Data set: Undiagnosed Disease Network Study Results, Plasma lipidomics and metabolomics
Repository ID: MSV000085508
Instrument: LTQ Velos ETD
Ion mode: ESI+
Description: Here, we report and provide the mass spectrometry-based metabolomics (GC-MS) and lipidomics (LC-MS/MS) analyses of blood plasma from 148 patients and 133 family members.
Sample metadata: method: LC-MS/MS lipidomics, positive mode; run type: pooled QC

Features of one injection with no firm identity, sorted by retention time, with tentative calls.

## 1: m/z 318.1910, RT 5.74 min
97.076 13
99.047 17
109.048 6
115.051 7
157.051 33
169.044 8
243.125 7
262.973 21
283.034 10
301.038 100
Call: Ion formula C15H28NO6+; adduct and structure open. A better scan would help confirm this.

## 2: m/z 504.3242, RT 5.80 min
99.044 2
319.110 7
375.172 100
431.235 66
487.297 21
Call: Tentative composition C29H47NO4P+.
Annotated peaks: m/z 487.297 C29H44O4P+ (loss of NH3) | m/z 431.235 C25H36O4P+ (loss of C4H11N) | m/z 375.172 C21H28O4P+ (loss of C8H19N) | m/z 319.110 C17H20O4P+ (loss of C12H27N)
Ranked candidates for C29H43O4P [M+NH4]+: CC(C)(C)c1cc2c(c(C(C)(C)C)c1)OP(=O)(O)Oc1c(cc(C(C)(C)C)cc1C(C)(C)C)C2: 0.47 | something else: 0.53

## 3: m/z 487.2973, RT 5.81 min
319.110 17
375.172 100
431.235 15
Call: Tentatively CC(C)(C)c1cc2c(c(C(C)(C)C)c1)OP(=O)(O)Oc1c(cc(C(C)(C)C)cc1C(C)(C)C)C2 (C29H43O4P, [M+H]+). Class: Organic phosphoric acids and derivatives.
Annotated peaks: m/z 431.235 C25H36O4P+ (loss of C4H8) | m/z 375.172 C21H28O4P+ (loss of C8H16) | m/z 319.110 C17H20O4P+ (loss of C12H24)
Ranked candidates for C29H43O4P [M+H]+: CC(C)(C)c1cc2c(c(C(C)(C)C)c1)OP(=O)(O)Oc1c(cc(C(C)(C)C)cc1C(C)(C)C)C2: 0.54 | CC(C)(C)c1ccc2c(C(C)(C)C)c1Cc1c(C(C)(C)C)ccc(c1C(C)(C)C)OP(=O)(O)O2: 0.04 | COP1(=O)Oc2c(cc(C(C)(C)C)cc2C(C)(C)C)-c2cc(C(C)(C)C)cc(C(C)(C)C)c2O1: 0.04 | CC(C)(C)c1cc2c(c(C(C)(C)C)c1)Cc1c(cc(C(C)(C)C)cc1C(C)(C)C)OP(=O)(O)O2: 0.04 | something else: 0.34

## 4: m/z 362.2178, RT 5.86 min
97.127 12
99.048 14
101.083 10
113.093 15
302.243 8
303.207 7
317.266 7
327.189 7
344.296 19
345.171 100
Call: Tentative composition C17H32NO7+. A better scan would help confirm this. Some main peaks are unassigned, so the spectrum may be mixed.

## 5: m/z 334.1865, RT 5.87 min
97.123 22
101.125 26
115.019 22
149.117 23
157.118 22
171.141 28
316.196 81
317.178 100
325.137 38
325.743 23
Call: Tentative composition C15H28NO7+. A better scan would help confirm this. Some main peaks are unassigned, so the spectrum may be mixed.

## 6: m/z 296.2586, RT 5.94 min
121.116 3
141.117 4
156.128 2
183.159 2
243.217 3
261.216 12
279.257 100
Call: Tentatively the lipid FA 18:2;O amide (C18H33NO2, [M+H]+). A better scan would help confirm this.

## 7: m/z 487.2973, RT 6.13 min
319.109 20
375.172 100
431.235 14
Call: Tentatively CC(C)(C)c1cc2c(c(C(C)(C)C)c1)OP(=O)(O)Oc1c(cc(C(C)(C)C)cc1C(C)(C)C)C2 (C29H43O4P, [M+H]+).
Annotated peaks: m/z 431.235 C25H36O4P+ (loss of C4H8) | m/z 375.172 C21H28O4P+ (loss of C8H16) | m/z 319.109 C17H20O4P+ (loss of C12H24)
Ranked candidates for C29H43O4P [M+H]+: CC(C)(C)c1cc2c(c(C(C)(C)C)c1)OP(=O)(O)Oc1c(cc(C(C)(C)C)cc1C(C)(C)C)C2: 0.54 | CC(C)(C)c1ccc2c(C(C)(C)C)c1Cc1c(C(C)(C)C)ccc(c1C(C)(C)C)OP(=O)(O)O2: 0.04 | COP1(=O)Oc2c(cc(C(C)(C)C)cc2C(C)(C)C)-c2cc(C(C)(C)C)cc(C(C)(C)C)c2O1: 0.04 | CC(C)(C)c1cc2c(c(C(C)(C)C)c1)Cc1c(cc(C(C)(C)C)cc1C(C)(C)C)OP(=O)(O)O2: 0.04 | something else: 0.34

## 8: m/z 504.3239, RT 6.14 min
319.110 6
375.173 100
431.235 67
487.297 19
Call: Tentative composition C29H47NO4P+.
Annotated peaks: m/z 487.297 C29H44O4P+ (loss of NH3) | m/z 431.235 C25H36O4P+ (loss of C4H11N) | m/z 375.173 C21H28O4P+ (loss of C8H19N) | m/z 319.110 C17H20O4P+ (loss of C12H27N)
Ranked candidates for C29H43O4P [M+NH4]+: CC(C)(C)c1cc2c(c(C(C)(C)C)c1)OP(=O)(O)Oc1c(cc(C(C)(C)C)cc1C(C)(C)C)C2: 0.47 | something else: 0.53

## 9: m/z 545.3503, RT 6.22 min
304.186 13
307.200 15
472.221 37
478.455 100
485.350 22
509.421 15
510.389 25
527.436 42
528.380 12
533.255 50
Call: Tentative composition C31H50N2O4P+. Another ion of the same compound would help confirm this. Some main peaks are unassigned, so the spectrum may be mixed.

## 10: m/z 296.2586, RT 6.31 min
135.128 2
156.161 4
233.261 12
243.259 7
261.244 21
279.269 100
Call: Tentative composition C18H34NO2+. Some main peaks are unassigned, so the spectrum may be mixed.

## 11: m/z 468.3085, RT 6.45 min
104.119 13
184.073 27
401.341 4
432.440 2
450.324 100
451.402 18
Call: Tentative composition C22H47NO7P+. Some main peaks are unassigned, so the spectrum may be mixed.

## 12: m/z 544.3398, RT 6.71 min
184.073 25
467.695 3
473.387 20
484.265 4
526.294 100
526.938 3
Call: Ion formula C28H51NO7P+; adduct and structure open. A better scan would help confirm this. Some main peaks are unassigned, so the spectrum may be mixed.

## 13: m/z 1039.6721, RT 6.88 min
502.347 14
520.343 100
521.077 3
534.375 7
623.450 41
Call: Tentative composition C52H101N2O14P2+. A better scan would help confirm this. Some main peaks are unassigned, so the spectrum may be mixed.

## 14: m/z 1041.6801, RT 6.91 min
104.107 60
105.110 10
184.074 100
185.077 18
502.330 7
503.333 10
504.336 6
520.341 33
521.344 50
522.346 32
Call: Tentative composition C52H101N2O14P2+. What was isolated is the M+2 isotope of that ion.

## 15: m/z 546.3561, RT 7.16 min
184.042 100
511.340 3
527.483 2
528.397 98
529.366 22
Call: Tentative composition C28H53NO7P+. A better scan would help confirm this.

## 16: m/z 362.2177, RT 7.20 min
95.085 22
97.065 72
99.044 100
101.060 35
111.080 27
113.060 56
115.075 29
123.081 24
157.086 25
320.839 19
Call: Likely formula C17H28O7 ([M+NH4]+, ion C17H32NO7+).
Annotated peaks: m/z 157.086 C8H13O3+ | m/z 123.081 C8H11O+ | m/z 115.075 C6H11O2+ | m/z 113.060 C6H9O2+ | m/z 111.080 C7H11O+ | m/z 101.060 C5H9O2+ | m/z 99.044 C5H7O2+ | m/z 97.065 C6H9O+ | m/z 95.085 C7H11+

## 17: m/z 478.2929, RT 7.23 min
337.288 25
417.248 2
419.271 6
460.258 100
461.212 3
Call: Ion formula C23H45NO7P+; adduct and structure open. Class: Glycerophospholipids. A better scan would help confirm this.
Annotated peaks: m/z 460.258 C23H41O7P+• | m/z 337.288 C18H42O3P+ (loss of C5H3NO4)

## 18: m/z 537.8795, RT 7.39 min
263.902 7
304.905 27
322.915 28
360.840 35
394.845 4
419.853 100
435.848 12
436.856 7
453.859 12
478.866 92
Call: Reads as inorganic or metal-containing ion.

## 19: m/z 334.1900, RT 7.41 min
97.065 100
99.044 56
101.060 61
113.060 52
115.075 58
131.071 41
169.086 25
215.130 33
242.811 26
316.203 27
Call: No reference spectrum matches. No formula scored well. Low-mass fragments fit 131.071 C6H11O3+, 115.075 C6H11O2+, 113.060 C6H9O2+, 101.060 C5H9O2+, 97.065 C6H9O+.

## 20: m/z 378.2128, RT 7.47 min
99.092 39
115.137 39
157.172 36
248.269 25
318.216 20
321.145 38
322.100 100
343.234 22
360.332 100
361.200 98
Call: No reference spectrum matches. No formula scored well. Low-mass fragments fit 99.092 C5H11N2+.

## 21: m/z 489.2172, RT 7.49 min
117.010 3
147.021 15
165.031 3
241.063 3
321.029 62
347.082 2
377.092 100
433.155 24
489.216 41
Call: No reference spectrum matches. Candidate ion formulas, none certain: C23H39O7P2+ (100% of fragment height). Neutral losses: C4H8 to 433.155.

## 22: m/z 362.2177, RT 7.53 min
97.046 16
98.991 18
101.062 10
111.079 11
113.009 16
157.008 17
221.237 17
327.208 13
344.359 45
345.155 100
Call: Ion formula C17H32NO7+; adduct and structure open. A better scan would help confirm this.

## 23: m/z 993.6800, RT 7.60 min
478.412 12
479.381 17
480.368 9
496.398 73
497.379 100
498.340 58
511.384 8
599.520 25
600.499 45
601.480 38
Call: Tentative composition C48H101N2O14P2+. What was isolated is the M+2 isotope of that ion.

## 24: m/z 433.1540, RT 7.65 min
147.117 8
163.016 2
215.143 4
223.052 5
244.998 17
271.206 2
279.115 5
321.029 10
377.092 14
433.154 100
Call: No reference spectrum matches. Candidate ion formulas, none certain: C24H27NaO4P+ (100% of fragment height). Neutral losses: C4H8 to 377.092. Low-mass fragments fit 147.117 C11H15+.

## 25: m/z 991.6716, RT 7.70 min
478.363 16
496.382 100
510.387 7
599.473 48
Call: Ion formula C48H101N2O14P2+; adduct and structure open. A better scan would help confirm this.

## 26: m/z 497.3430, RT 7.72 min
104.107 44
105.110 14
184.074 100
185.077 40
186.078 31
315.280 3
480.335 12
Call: Ion formula C24H51NO7P+; adduct and structure open. Class: Glycerophospholipids. What was isolated is the M+1 isotope of that ion.

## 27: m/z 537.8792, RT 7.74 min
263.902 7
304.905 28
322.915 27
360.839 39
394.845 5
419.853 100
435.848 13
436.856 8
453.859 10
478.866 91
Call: Reads as inorganic or metal-containing ion.

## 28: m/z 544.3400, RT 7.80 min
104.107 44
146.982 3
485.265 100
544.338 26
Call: Tentative composition C28H51NO7P+.

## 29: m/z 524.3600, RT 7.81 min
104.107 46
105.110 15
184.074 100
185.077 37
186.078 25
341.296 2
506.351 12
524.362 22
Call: Tentative composition C26H53NO7P+. What was isolated is the M+2 isotope of that ion.

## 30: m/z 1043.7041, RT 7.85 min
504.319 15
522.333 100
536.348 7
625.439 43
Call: Ion formula C52H105N2O14P2+; adduct and structure open. A better scan would help confirm this. Some main peaks are unassigned, so the spectrum may be mixed.

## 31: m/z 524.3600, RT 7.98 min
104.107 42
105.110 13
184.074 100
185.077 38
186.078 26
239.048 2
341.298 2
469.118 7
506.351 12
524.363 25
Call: Tentative composition C26H53NO7P+. What was isolated is the M+2 isotope of that ion.

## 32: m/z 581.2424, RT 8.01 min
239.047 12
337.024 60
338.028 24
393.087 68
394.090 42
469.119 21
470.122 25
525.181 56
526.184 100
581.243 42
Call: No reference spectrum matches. No formula scored well. Neutral losses: C4H8 to 525.181.

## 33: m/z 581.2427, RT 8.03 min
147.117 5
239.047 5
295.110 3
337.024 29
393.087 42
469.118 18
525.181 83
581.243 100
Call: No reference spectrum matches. Candidate ion formulas, none certain: C29H43O8P2+ (100% of fragment height). Neutral losses: C4H8 to 525.181. Low-mass fragments fit 147.117 C11H15+.

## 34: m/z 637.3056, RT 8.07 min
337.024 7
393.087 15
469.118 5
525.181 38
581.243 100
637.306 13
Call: Tentative composition C33H51O8P2+. Another ion of the same compound would help confirm this.
Annotated peaks: m/z 637.306 precursor | m/z 581.243 C29H43O8P2+ (loss of C4H8) | m/z 525.181 C25H35O8P2+ (loss of C8H16) | m/z 469.118 C21H27O8P2+ (loss of C12H24) | m/z 393.087 C15H23O8P2+ | m/z 337.024 C11H15O8P2+
